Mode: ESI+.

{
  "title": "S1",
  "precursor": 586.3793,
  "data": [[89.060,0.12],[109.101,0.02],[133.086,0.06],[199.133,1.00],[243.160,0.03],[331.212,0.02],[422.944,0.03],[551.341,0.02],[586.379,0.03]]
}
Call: Ion C27H56NO12+, likely [M+NH4]+ of C27H52O12; structure open.
Peaks: m/z 89.060 C4H9O2+; m/z 133.086 C6H13O3+; m/z 199.133 C11H19O3+; m/z 586.379 C27H56NO12+ precursor

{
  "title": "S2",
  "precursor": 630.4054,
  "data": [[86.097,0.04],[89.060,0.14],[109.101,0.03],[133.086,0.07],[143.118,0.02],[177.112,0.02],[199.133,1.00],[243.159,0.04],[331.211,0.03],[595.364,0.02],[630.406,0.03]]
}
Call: Tentative composition C29H60NO13+.
Peaks: m/z 89.060 C4H9O2+; m/z 133.086 C6H13O3+; m/z 199.133 C11H19O3+; m/z 630.406 C29H60NO13+ precursor

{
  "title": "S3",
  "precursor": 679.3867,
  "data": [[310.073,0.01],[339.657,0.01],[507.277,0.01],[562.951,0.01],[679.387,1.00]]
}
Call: Tentative composition C31H60NaO14+. Another ion of the same compound would help confirm this.

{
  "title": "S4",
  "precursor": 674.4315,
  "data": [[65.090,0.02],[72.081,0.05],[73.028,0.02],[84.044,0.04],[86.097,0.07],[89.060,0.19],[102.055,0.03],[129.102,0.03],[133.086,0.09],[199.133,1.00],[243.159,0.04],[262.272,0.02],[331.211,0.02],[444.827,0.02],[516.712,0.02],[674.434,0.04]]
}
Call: Ion C31H64NO14+, likely [M+NH4]+ of C31H60O14; structure open.
Peaks: m/z 89.060 C4H9O2+; m/z 133.086 C6H13O3+; m/z 199.133 C11H19O3+; m/z 674.434 C31H64NO14+ precursor

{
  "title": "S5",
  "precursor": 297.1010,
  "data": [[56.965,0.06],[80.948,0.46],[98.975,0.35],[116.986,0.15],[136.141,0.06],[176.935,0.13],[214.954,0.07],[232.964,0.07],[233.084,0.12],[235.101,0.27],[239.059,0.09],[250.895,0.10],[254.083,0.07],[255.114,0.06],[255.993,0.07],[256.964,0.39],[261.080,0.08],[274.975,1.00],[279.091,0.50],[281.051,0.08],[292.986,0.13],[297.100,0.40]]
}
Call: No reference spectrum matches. No confident formula. Neutral losses: H2O to 279.091, CH2O2 + H2O to 233.084.

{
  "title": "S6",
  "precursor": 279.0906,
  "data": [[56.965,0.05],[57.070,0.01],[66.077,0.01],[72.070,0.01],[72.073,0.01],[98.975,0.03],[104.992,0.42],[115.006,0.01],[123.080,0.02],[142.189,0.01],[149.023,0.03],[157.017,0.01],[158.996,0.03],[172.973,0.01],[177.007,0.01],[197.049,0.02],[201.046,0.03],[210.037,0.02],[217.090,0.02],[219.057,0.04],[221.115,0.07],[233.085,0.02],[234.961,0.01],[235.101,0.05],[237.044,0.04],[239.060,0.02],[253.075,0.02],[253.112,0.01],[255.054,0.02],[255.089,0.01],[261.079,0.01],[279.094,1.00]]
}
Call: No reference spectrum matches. No confident formula. Neutral losses: CO2 to 235.101. Low-mass fragments fit 123.080 C8H11O+.

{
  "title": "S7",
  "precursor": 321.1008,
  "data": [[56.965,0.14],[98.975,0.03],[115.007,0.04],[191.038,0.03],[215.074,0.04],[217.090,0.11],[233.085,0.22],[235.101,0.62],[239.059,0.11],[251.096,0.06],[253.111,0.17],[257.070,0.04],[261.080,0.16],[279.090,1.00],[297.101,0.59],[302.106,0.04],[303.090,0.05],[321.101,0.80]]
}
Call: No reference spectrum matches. No confident formula. Neutral losses: C2H2O to 279.090, C2H4O2 to 261.080, C3H2O3 to 235.101.

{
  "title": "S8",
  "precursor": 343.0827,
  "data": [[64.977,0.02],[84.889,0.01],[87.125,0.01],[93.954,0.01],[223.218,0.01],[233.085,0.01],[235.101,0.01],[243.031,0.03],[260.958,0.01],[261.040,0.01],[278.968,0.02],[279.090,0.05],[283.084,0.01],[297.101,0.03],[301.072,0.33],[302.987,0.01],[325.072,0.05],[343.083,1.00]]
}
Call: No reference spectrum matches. No confident formula. Neutral losses: H2O to 325.072, C2H2O to 301.072.

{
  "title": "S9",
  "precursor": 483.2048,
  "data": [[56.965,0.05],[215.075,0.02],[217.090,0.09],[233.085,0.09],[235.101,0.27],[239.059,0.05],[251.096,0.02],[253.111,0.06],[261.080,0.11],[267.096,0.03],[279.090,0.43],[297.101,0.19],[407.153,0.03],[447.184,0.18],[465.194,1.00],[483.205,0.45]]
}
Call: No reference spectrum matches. Tentative formulas, best first: C24H35O8S+, score 0.86. If right, neutral C24H34O8S, [M+H]+. Assuming C24H35O8S+: main product ions: 465.194 C24H33O7S+, 447.184 C24H31O6S+, 297.101 C11H21O7S+, 279.090 C11H19O6S+, 261.080 C11H17O5S+, 253.111 C10H21O5S+, 239.059 C8H15O6S+, 235.101 C10H19O4S+, 233.085 C10H17O4S+, 217.090 C10H17O3S+. Neutral losses: H2O to 465.194, 2 H2O to 447.184.

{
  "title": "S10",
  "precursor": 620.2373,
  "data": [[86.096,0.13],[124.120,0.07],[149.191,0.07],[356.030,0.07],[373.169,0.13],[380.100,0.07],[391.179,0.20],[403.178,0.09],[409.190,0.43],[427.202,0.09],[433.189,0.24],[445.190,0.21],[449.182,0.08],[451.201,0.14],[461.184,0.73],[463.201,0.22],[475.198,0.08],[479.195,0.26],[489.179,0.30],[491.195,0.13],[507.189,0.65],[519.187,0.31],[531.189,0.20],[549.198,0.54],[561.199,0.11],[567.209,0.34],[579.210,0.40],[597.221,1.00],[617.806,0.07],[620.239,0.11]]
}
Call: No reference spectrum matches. No confident formula. Neutral losses: C5H7NO3 to 491.195. Low-mass fragments fit 86.096 C5H12N+.

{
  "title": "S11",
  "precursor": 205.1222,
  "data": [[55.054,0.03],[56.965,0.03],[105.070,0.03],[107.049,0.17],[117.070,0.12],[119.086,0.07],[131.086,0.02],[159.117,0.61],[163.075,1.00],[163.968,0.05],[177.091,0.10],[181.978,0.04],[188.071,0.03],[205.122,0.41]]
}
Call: [M+H-H2O]+ of C13H18O3; probably 2-Hydroxyibuprofen, CC(C(=O)O)c1ccc(CC(C)(C)O)cc1 or a near isomer. Likely class: Phenylpropanoic acids.
Candidates for C13H18O3 [M+H-H2O]+, with the chance of each: 2-Hydroxyibuprofen, CC(C(=O)O)c1ccc(CC(C)(C)O)cc1 0.46; 1-Hydroxyibuprofen, CC(C(=O)O)c1ccc(C(O)C(C)C)cc1 0.03; other 0.51
Peaks: m/z 107.049 C7H7O+; m/z 117.070 C9H9+; m/z 119.086 C9H11+; m/z 159.117 C12H15+; m/z 163.075 C10H11O2+; m/z 177.091 C11H13O2+; m/z 205.122 C13H17O2+ precursor

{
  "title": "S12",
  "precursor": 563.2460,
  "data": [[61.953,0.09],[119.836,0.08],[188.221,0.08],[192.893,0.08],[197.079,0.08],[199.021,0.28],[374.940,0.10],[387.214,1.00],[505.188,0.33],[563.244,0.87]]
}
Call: Tentative composition C27H40NaO11+.
Peaks: m/z 197.079 C8H14NaO4+; m/z 199.021 C6H8NaO6+; m/z 387.214 C21H32NaO5+; m/z 563.244 C27H40NaO11+ precursor

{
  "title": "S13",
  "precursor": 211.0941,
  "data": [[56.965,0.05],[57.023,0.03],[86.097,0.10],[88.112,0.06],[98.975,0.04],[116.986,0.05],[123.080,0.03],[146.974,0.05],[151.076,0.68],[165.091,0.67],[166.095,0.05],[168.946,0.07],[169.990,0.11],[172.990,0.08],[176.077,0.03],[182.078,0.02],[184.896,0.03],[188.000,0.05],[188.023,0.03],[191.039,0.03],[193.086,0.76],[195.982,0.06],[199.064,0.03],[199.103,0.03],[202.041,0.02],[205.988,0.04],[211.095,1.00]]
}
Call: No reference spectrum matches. No confident formula.

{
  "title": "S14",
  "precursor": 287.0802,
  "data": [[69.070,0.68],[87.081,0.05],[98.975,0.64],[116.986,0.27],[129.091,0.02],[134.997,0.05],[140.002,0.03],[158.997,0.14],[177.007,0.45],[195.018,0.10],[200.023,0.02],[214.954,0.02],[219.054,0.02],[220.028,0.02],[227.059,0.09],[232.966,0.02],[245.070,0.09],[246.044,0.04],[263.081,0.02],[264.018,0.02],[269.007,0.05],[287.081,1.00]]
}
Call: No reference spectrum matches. No confident formula. Neutral losses: C2H2O to 245.070, C2H4O2 to 227.059. Low-mass fragments fit 87.081 C5H11O+, 69.070 C5H9+.

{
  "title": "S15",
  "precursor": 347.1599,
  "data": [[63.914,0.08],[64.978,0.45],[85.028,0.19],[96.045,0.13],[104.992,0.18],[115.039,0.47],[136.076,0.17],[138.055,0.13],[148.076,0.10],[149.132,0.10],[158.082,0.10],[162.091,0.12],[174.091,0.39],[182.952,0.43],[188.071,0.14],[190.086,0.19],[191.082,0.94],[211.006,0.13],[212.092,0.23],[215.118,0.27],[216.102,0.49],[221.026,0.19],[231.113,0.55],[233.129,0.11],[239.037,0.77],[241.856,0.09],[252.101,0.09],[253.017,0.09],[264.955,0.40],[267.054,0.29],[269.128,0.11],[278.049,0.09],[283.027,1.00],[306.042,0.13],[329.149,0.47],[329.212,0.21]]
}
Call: Tentative composition C18H23N2O5+. The call may need more than this one scan.
Peaks: m/z 85.028 C4H5O2+; m/z 96.045 C5H6NO+; m/z 115.039 C5H7O3+; m/z 136.076 C8H10NO+; m/z 138.055 C7H8NO2+; m/z 148.076 C9H10NO+; m/z 149.132 C11H17+; m/z 158.082 C7H12NO3+; m/z 162.091 C10H12NO+; m/z 174.091 C11H12NO+; m/z 188.071 C11H10NO2+; m/z 190.086 C11H12NO2+; m/z 191.082 C10H11N2O2+; m/z 212.092 C10H14NO4+; m/z 215.118 C13H15N2O+; m/z 216.102 C13H14NO2+; m/z 231.113 C13H15N2O2+; m/z 233.129 C13H17N2O2+; m/z 329.149 C18H21N2O4+

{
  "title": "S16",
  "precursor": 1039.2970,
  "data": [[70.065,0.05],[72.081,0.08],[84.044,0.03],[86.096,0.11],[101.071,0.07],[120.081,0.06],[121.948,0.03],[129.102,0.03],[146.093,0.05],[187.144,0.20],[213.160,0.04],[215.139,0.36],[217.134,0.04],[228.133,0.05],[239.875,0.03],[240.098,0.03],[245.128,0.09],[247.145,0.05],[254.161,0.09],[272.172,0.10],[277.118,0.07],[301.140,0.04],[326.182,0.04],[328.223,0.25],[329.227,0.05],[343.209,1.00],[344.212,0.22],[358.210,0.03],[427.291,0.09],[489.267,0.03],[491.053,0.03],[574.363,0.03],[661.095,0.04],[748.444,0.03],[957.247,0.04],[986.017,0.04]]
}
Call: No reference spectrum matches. No confident formula. Low-mass fragments fit 120.081 C8H10N+, 101.071 C4H9N2O+, 86.096 C5H12N+, 72.081 C4H10N+.
